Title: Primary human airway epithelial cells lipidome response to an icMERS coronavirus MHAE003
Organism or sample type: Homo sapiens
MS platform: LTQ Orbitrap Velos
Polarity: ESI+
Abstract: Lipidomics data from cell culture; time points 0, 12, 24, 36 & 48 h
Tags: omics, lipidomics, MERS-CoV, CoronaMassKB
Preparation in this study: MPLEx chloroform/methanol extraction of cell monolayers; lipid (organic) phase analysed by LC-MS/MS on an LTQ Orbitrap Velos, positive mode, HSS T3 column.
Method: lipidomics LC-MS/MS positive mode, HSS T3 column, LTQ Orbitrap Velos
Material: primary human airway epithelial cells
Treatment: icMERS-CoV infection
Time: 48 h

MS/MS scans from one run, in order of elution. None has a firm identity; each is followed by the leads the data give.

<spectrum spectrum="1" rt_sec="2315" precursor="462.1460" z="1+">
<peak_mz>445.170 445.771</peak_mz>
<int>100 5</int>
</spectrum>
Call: Best ion formula, uncertain: C22H30ClNNaO4S+. A better scan would help confirm this. Much of the strong signal is not assigned to this ion.

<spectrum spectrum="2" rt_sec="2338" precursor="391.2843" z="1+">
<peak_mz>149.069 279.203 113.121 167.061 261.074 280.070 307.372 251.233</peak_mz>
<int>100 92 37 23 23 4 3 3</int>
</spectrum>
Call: Best ion formula, uncertain: C24H39O4+. A better scan would help confirm this. Much of the strong signal is not assigned to this ion.

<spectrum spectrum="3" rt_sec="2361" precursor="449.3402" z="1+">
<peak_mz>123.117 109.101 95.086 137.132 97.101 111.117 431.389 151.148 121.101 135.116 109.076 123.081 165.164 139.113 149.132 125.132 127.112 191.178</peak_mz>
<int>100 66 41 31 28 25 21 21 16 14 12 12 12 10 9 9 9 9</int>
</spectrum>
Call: Candidate ion formulas, none certain: C31H45O2+ (84% of fragment height). Assuming C31H45O2+: main product ions: 165.164 C12H21+, 151.148 C11H19+, 149.132 C11H17+, 139.113 C9H15O+, 137.132 C10H17+, 135.116 C10H15+, 127.112 C8H15O+, 125.132 C9H17+, 123.117 C9H15+, 123.081 C8H11O+, 121.101 C9H13+, 111.117 C8H15+, 109.101 C8H13+, 97.101 C7H13+, 95.086 C7H11+.

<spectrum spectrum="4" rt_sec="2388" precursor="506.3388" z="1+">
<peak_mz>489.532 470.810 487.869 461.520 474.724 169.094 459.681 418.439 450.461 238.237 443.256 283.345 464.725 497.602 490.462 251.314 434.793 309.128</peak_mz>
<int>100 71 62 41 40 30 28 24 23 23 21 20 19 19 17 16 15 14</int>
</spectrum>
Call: Best ion formula, uncertain: C29H49NO4P+. Another ion of the same compound would help confirm this. Much of the strong signal is not assigned to this ion.

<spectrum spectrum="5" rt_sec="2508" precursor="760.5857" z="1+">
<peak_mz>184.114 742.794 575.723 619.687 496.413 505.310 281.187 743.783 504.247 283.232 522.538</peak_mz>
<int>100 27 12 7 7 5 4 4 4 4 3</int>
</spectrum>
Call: Best ion formula, uncertain: C42H83NO8P+. A better scan would help confirm this. Much of the strong signal is not assigned to this ion.

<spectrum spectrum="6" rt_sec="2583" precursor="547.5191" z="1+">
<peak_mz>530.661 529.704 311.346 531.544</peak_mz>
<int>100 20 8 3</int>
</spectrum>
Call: Likely inorganic or metal-containing ion.

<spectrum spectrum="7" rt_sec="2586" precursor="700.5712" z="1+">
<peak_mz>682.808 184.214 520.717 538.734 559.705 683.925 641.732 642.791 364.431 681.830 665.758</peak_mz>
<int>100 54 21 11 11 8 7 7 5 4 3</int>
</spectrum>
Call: Best ion formula, uncertain: C40H78NO8+. Much of the strong signal is not assigned to this ion.

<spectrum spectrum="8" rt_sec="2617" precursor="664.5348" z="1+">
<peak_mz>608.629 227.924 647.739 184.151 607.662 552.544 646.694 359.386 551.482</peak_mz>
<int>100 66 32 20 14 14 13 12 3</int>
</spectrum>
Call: Likely inorganic or metal-containing ion.

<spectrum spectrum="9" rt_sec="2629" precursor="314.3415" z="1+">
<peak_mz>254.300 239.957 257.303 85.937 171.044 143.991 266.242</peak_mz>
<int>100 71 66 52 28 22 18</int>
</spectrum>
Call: Best ion formula, uncertain: C20H44NO+. Much of the strong signal is not assigned to this ion.

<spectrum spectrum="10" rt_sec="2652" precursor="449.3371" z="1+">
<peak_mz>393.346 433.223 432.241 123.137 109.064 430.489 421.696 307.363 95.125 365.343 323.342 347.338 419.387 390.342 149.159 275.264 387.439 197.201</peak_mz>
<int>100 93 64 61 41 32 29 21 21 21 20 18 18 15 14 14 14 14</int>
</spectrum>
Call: Best ion formula, uncertain: C26H45N2O4+.

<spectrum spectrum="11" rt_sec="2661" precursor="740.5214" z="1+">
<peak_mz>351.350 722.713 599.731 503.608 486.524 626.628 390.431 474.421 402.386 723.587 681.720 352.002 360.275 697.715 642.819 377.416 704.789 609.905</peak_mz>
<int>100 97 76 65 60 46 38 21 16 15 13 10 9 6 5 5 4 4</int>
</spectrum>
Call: A weak lead: PE 36:4, C41H74NO8P, [M+H]+. Much of the strong signal is not assigned to this ion.

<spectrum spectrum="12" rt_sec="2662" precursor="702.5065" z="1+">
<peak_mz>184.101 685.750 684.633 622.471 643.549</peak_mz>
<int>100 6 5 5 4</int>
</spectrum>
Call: Candidate ion formulas, none certain: C38H73NO8P+ (56% of fragment height). Top candidate: [M+H]+ of C38H72NO8P.

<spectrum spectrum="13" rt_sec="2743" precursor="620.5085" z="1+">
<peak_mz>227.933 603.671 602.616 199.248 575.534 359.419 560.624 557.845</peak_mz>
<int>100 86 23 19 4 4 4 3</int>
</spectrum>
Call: Likely inorganic or metal-containing ion.

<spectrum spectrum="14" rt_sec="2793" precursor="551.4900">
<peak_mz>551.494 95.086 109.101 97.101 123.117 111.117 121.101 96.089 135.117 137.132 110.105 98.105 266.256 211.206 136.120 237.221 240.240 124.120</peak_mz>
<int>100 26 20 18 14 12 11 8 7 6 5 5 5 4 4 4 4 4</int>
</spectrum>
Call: Small ions: 137.132 C10H17+, 135.117 C10H15+, 123.117 C9H15+, 121.101 C9H13+, 111.117 C8H15+, 109.101 C8H13+, 97.101 C7H13+, 95.086 C7H11+.

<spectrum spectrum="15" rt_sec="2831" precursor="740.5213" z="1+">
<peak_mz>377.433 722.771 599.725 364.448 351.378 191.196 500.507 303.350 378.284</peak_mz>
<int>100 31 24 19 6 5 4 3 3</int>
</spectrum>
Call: Best ion formula, uncertain: C41H75NO8P+. Much of the strong signal is not assigned to this ion.

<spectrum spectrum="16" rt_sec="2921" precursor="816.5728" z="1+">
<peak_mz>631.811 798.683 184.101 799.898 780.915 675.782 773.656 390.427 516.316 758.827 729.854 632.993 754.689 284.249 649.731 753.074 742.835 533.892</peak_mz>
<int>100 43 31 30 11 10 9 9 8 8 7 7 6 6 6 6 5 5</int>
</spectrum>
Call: Best ion formula, uncertain: C44H83NO10P+. Another ion of the same compound would help confirm this. Much of the strong signal is not assigned to this ion.

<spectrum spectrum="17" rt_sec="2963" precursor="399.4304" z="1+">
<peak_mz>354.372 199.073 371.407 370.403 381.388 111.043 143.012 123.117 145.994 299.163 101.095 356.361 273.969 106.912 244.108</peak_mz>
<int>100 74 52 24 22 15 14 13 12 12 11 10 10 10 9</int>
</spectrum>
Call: Neutral losses: C2H7N to 354.372. Small ions: 123.117 C9H15+.

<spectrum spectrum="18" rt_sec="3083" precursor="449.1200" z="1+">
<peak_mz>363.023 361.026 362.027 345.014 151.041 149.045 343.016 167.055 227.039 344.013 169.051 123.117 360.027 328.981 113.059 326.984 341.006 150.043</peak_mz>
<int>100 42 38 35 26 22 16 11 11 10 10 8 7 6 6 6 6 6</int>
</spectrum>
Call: Likely metal adduct ion.

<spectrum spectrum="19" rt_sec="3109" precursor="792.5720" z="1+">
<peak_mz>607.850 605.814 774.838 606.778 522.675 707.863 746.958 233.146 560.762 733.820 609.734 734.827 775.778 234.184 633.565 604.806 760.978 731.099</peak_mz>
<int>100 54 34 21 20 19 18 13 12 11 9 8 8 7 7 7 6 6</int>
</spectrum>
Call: Best ion formula, uncertain: C42H83NO10P+. Much of the strong signal is not assigned to this ion.

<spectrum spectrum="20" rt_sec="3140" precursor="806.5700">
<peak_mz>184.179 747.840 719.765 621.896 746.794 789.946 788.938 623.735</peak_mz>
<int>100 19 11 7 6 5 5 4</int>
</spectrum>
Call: Ion formula C46H81NO8P+; adduct and structure open. A better scan would help confirm this. Much of the strong signal is not assigned to this ion.

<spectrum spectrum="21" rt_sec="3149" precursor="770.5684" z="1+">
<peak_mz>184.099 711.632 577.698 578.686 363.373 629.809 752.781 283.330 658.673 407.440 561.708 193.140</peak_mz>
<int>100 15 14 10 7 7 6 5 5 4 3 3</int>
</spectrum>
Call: Best ion formula, uncertain: C43H81NO8P+. A better scan would help confirm this. Much of the strong signal is not assigned to this ion.

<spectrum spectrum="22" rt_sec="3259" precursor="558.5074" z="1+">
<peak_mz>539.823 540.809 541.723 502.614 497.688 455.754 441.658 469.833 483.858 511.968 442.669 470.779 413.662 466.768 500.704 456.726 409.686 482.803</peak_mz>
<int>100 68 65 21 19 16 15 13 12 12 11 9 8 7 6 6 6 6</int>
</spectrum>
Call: Likely inorganic or metal-containing ion.

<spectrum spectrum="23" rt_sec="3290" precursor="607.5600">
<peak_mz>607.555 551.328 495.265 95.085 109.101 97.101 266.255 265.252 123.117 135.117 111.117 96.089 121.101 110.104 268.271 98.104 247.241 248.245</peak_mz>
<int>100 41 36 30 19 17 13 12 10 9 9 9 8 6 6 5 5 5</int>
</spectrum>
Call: Small ions: 135.117 C10H15+, 123.117 C9H15+, 121.101 C9H13+, 111.117 C8H15+, 109.101 C8H13+, 97.101 C7H13+, 95.085 C7H11+.

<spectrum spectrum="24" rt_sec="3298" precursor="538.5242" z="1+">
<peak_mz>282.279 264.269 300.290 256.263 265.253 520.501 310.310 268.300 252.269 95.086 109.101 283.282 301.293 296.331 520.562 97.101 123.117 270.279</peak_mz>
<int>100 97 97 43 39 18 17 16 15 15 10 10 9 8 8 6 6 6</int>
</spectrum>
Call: Small ions: 123.117 C9H15+, 109.101 C8H13+, 97.101 C7H13+, 95.086 C7H11+.

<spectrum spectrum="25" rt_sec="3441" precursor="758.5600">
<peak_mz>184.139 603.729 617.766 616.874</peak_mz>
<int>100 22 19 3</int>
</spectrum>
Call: Candidate ion formulas, none certain: C42H82NO6P2+ (37% of fragment height).
